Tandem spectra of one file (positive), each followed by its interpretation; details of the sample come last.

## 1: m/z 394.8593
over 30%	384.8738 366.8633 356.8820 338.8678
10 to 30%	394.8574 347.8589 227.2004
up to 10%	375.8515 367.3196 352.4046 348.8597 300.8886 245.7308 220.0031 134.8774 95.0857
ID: Reads as inorganic or metal-containing ion. (p = 0.80). Observed at 52 s.

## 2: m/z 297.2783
over 30%	250.9385 247.2422 [C18H31+ (loss of CH6O2)] 232.9282 135.1167 [C10H15+ (loss of C9H22O2)] 121.1013 [C9H13+ (loss of C10H24O2)] 97.1012 [C7H13+] 95.0855 [C7H11+] 83.0856 [C6H11+] 69.0702 [C5H9+]
10 to 30%	274.9174 265.2520 [C18H33O+ (loss of CH4O)] 214.9168 204.9333 176.9386 163.1480 [C12H19+ (loss of C7H18O2)] 149.1327 [C11H17+ (loss of C8H20O2)] 111.1168 [C8H15+ (loss of C11H22O2)] 111.0805 [C7H11O+ (loss of C12H26O)] 109.1012 [C8H13+ (loss of C11H24O2)] 107.0857 [C8H11+ (loss of C11H26O2)] 97.0648 [C6H9O+] 93.0699 [C7H9+] 84.9597 81.0700 [C6H9+] 71.0858 [C5H11+] 67.0545 [C5H7+] 57.0704 [C4H9+] 55.0547 [C4H7+]
ID: Composition C19H37O2+; not identified further. (p = 0.93). Observed at 107 s.

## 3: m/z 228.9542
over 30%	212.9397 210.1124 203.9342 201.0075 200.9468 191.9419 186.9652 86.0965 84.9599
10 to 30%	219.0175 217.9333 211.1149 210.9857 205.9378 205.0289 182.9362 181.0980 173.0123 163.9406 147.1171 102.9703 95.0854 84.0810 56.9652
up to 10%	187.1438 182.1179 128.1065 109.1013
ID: Reads as inorganic or metal-containing ion. (p = 0.80). Observed at 119 s.

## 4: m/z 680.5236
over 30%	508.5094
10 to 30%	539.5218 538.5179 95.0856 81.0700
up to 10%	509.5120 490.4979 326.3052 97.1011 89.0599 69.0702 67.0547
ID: Tentative formulas, best first: C43H70NO5+ (score 0.39, explains 76%). Small ions: 95.0856 C7H11+, 89.0599 C4H9O2+, 81.0700 C6H9+, 69.0702 C5H9+. Observed at 141 s.

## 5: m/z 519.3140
over 30%	519.3141 [precursor]
10 to 30%	133.0857 [C6H13O3+] 89.0598 [C4H9O2+]
up to 10%	373.7617 273.7740 260.0358 95.0040
ID: [M+Na]+ of C24H48O10; best candidate, uncertain: CCCCCCCC(=O)OCCOCCOCCOCCOCCOCCOCCOCCO. This ion alone may not settle the call. (p = 0.62). Observed at 142 s.

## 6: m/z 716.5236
over 30%	306.2784 [C20H36NO+] 282.2787 [C18H36NO+]
10 to 30%	59.0496 [C3H7O+]
up to 10%	313.2719 307.2821 89.0598
ID: Tentatively LNAPE 16:0/N-18:2, CCCCCC=CCC=CCCCCCCCC(=O)NCCOP(=O)(O)OCC(O)COC(=O)CCCCCCCCCCCCCCC or a related isomer (C39H74NO8P, [M+H]+). Likely class: Glycerophospholipids. (p = 0.60). Observed at 147 s.
Chance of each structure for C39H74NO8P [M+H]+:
- LNAPE 16:0/N-18:2, CCCCCC=CCC=CCCCCCCCC(=O)NCCOP(=O)(O)OCC(O)COC(=O)CCCCCCCCCCCCCCC (0.60)
- CCCCCC=CCC=CCCCCCCCC(=O)NCCOP(=O)(O)OCC(COCCCCCCCCCCCCCC)OC(C)=O (0.06)
- CCCCCC=CCC=CCCCCCCCC(=O)NCCOP(=O)(O)OCC(COCCCCCCCCCCC(C)C)OC(=O)CC (0.04)
- CCCCCCC=CCCCCCCCC(=O)NCCOP(=O)(O)OCC(O)COC(=O)CCCCCCCC=CCCCCCCCC (0.03)
- none of these (0.27)

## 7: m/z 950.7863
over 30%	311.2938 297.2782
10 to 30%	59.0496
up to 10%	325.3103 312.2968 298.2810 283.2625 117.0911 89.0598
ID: Small ions: 117.0911 C6H13O2+, 89.0598 C4H9O2+, 59.0496 C3H7O+. Observed at 159 s.

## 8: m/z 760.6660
over 30%	311.2938 [C20H39O2+] 283.2627 [C18H35O2+]
10 to 30%	59.0496 [C3H7O+]
up to 10%	312.2972 284.2664
ID: C44H90NO8+; most likely C44H86O8 as [M+NH4]+. No structure assigned. Likely class: Glycerolipids. (p = 0.90). Observed at 160 s.
Chance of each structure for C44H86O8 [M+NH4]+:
- CCCCCCCCCCCCCCCCCC(=O)OCCOCCOCCOCCOCCOC(=O)CCCCCCCCCCCCCCC (0.60)
- none of these (0.40)

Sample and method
Instrument: Q Exactive
Study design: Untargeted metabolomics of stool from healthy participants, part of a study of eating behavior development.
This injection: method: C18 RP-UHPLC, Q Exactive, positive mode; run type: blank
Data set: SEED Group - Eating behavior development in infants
Keywords: Metabolomics
Accession: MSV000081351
